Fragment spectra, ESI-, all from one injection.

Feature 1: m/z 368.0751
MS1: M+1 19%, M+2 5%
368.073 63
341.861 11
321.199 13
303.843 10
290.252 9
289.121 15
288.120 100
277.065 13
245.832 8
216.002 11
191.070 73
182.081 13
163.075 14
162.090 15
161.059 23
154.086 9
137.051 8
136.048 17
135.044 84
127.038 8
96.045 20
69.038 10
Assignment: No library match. Formula candidates: C15H18N3O4S2- (78% of fragment height). Mass differences fit SO3 to 288.120. tR 4.5 min. Collision energy 15.

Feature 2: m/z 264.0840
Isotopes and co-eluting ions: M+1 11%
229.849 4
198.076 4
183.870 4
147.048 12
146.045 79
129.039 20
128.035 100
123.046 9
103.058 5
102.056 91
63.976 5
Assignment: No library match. No confident formula. tR 2.8 min. Collision energy 15.

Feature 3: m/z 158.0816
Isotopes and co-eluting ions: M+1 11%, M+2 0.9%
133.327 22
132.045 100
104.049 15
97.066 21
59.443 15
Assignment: Ion formula probably C7H12NO3-. This scan alone may not settle the call. Some main peaks are unassigned, so the spectrum may be mixed. tR 2.3 min. Collision energy 15.

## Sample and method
Acquired on: Waters SYNAPT G2-S
